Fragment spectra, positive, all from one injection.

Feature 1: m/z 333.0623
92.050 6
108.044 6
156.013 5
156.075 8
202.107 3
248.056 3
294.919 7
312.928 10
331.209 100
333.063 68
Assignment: The ion is C12H14N4NaO4S+. This scan alone may not settle the call. Much of the strong signal is not assigned to this ion. tR 3.9 min.

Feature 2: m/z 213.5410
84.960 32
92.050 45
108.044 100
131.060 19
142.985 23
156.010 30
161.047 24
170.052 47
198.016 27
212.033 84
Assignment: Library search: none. No confident formula. tR 3.9 min.

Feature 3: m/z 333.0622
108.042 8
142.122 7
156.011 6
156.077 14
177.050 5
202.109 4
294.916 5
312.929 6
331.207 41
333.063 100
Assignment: The ion is C12H14N4NaO4S+. This scan alone may not settle the call. tR 3.9 min.

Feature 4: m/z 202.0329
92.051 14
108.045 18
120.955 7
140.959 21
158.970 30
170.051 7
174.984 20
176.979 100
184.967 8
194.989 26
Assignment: Reads as inorganic or metal-containing ion. Confidence 0.80. tR 3.9 min.

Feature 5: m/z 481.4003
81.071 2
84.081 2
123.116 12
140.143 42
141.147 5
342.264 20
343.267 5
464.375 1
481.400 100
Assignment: [M+H]+ of C28H52N2O4, probably Bis(2,2,6,6-tetramethyl-4-piperidyl)sebacate, CC1(C)CC(OC(=O)CCCCCCCCC(=O)OC2CC(C)(C)NC(C)(C)C2)CC(C)(C)N1. Class: Fatty Acyls. Confidence 0.79. tR 3.9 min.
Structure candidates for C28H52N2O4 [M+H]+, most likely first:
Bis(2,2,6,6-tetramethyl-4-piperidyl)sebacate, CC1(C)CC(OC(=O)CCCCCCCCC(=O)OC2CC(C)(C)NC(C)(C)C2)CC(C)(C)N1 (79%)
something else (21%)
Peaks:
81.071 C6H9+
84.081 C5H10N+ tetrahydropyridinium (piperidine type)
123.116 C9H15+
140.143 C9H18N+ (piece *C1CC(C)(C)NC(C)(C)C1)
342.264 C19H36NO4+ (piece *OC(=O)CCCCCCCCC(=O)OC1CC(C)(C)NC(C)(C)C1)
481.400 C28H53N2O4+ (precursor)

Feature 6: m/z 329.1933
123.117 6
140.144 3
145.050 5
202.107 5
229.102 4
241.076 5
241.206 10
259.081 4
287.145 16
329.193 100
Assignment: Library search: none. No confident formula. By mass alone: 140.144 C9H18N+, 123.117 C9H15+. tR 4.0 min.

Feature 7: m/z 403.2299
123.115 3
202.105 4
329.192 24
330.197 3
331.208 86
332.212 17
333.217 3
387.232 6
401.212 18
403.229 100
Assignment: Ion C18H36NaO8+, likely [M+Na]+ of C18H36O8; structure open. Confidence 0.82. tR 4.3 min.
Structure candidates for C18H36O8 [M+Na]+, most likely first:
CCC(C)COCCOCCOCCOCCOCCOCCC(=O)O (40%)
CCCCCOCCOCCOCCOCCOCCOCCC(=O)O (14%)
CC(O)COC(C)COC(C)COC(C)COC(C)COCCC(=O)O (7%)
something else (39%)
Peaks:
329.192 C15H30NaO6+ (loss of C3H6O2)
331.208 C15H32NaO6+ (loss of C3H4O2)
403.229 C18H36NaO8+ (precursor)

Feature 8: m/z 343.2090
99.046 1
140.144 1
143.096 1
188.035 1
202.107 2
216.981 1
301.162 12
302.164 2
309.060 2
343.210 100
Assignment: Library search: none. No confident formula. Neutral losses: C3H6 to 301.162. By mass alone: 140.144 C9H18N+. tR 4.3 min.

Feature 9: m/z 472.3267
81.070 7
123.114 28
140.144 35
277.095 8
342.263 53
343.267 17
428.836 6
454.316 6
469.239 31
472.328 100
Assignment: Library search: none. No confident formula. Neutral losses: H2O to 454.316. By mass alone: 140.144 C9H18N+, 81.070 C6H9+. tR 4.4 min.

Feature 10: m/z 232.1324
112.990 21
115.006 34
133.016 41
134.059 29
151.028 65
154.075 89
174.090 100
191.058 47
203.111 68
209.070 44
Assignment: Best ion formula, uncertain: C14H18NO2+. Much of the strong signal is not assigned to this ion. tR 4.6 min.

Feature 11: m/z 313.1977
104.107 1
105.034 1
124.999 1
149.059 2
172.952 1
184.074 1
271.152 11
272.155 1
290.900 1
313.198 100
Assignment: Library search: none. No confident formula. Neutral losses: C3H6 to 271.152. By mass alone: 104.107 C5H14NO+. tR 4.6 min.

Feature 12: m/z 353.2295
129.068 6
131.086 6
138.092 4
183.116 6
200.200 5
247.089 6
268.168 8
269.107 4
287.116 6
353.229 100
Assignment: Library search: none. No confident formula. By mass alone: 131.086 C10H11+. tR 4.6 min.

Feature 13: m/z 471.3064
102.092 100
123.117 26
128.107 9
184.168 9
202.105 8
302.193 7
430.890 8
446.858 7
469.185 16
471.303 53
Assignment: Best ion formula, uncertain: C24H43N2O7+. This scan alone may not settle the call. Confidence 0.68. tR 4.7 min.
Peaks:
102.092 C5H12NO+
123.117 C9H15+
128.107 C7H14NO+
471.303 C24H43N2O7+ (precursor)

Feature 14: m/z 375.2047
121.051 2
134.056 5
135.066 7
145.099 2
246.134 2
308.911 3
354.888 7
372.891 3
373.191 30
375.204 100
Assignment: Best ion formula, uncertain: C24H27N2O2+. This scan alone may not settle the call. tR 4.7 min.

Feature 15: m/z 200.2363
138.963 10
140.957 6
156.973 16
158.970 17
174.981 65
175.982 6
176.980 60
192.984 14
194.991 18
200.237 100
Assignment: Best ion formula, uncertain: C13H30N+. Much of the strong signal is not assigned to this ion. tR 4.8 min.

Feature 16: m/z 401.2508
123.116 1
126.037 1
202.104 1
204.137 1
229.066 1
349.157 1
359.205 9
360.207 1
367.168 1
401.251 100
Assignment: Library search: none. No confident formula. Neutral losses: C3H6 to 359.205. tR 4.8 min.

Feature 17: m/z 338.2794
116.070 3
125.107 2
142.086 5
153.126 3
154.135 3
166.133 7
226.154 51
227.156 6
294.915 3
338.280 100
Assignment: Best ion formula, uncertain: C19H36N3O2+. Confidence 0.58. tR 5.0 min.
Peaks:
116.070 C5H10NO2+
125.107 C7H13N2+
142.086 C7H12NO2+
154.135 C8H16N3+
166.133 C9H16N3+
226.154 C11H20N3O2+
338.280 C19H36N3O2+ (precursor)

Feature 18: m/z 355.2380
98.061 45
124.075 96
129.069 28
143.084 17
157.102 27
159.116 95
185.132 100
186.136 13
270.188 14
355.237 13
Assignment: Best ion formula, uncertain: C22H31N2O2+. Confidence 0.77. tR 5.1 min.
Peaks:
98.061 C5H8NO+
124.075 C7H10NO+
129.069 C10H9+
143.084 C11H11+
157.102 C12H13+
159.116 C12H15+
185.132 C14H17+

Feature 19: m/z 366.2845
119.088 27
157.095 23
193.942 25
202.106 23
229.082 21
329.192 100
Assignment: Best ion formula, uncertain: C18H40NO6+. Another ion of the same compound would help confirm this. Much of the strong signal is not assigned to this ion. tR 5.2 min.

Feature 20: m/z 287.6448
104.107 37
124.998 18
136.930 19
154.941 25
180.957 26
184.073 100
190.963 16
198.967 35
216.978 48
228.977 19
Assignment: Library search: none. No confident formula. tR 5.2 min.

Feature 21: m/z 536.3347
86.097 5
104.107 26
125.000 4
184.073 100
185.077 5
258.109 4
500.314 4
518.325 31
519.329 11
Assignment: Ion C26H51NO8P+, likely [M+H]+ of C26H50NO8P; structure open. Class: Glycerophospholipids. Confidence 0.81. tR 5.2 min.
Peaks:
86.097 C5H12N+
104.107 C5H14NO+
125.000 C2H6O4P+
184.073 C5H15NO4P+
258.109 C8H21NO6P+
500.314 C26H47NO6P+ (loss of 2 H2O)
518.325 C26H49NO7P+ (loss of H2O)

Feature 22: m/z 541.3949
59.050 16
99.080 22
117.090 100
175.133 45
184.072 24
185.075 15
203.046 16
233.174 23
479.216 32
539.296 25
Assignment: [M+H]+ of C27H56O10, probably PPG (9), CC(O)COC(C)COC(C)COC(C)COC(C)COC(C)COC(C)COC(C)COC(C)CO. Class: Organooxygen compounds. Confidence 0.85. tR 5.3 min.
Structure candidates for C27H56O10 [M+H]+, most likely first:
PPG (9), CC(O)COC(C)COC(C)COC(C)COC(C)COC(C)COC(C)COC(C)COC(C)CO (85%)
something else (15%)
Peaks:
59.050 C3H7O+
99.080 C6H11O+
117.090 C6H13O2+
175.133 C9H19O3+
233.174 C12H25O4+

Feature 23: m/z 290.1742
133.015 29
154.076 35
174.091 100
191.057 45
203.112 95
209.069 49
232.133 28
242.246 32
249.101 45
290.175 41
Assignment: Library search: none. No confident formula. tR 5.3 min.

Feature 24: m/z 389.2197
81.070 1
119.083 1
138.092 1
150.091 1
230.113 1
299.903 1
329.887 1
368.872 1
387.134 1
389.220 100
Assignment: Best ion formula, uncertain: C21H25N8+. This scan alone may not settle the call. tR 5.4 min.

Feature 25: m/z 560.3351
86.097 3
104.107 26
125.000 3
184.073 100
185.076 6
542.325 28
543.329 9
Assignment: Probably LPC 20:4;O, C28H50NO8P, as [M+H]+. Confidence 0.80. tR 5.4 min.
Peaks:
104.107 C5H14NO+
184.073 C5H15NO4P+
542.325 C28H49NO7P+ (loss of H2O)

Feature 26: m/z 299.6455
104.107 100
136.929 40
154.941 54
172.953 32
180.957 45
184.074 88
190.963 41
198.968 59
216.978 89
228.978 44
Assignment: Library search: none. No confident formula. tR 5.4 min.

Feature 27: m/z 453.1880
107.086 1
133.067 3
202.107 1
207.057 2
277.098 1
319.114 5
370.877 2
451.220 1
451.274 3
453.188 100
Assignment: Best ion formula, uncertain: C24H30NaO7+. This scan alone may not settle the call. tR 5.6 min.

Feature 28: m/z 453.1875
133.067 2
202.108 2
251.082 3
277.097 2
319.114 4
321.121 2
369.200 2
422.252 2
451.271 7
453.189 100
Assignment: Best ion formula, uncertain: C24H30NaO7+. This scan alone may not settle the call. tR 5.7 min.

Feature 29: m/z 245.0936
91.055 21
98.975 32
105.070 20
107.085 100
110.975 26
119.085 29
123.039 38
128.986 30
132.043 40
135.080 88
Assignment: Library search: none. No confident formula. By mass alone: 119.085 C9H11+, 107.085 C8H11+, 105.070 C8H9+, 91.055 C7H7+. Commonly read as 91.055 (benzyl or tropylium), though other structures fit. tR 5.7 min.

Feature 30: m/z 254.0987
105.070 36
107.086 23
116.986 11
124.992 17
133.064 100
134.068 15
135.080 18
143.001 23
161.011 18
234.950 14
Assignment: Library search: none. No confident formula. tR 5.7 min.

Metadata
Organism: Mus musculus
Instrument: impact
Study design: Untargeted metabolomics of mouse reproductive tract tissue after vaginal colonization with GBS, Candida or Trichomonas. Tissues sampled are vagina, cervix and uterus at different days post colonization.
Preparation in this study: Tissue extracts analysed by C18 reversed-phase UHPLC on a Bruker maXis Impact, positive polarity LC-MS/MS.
Sample: method: C18 RP-UHPLC positive maXis Impact; treatment: Candida colonization; material: vagina
Tags: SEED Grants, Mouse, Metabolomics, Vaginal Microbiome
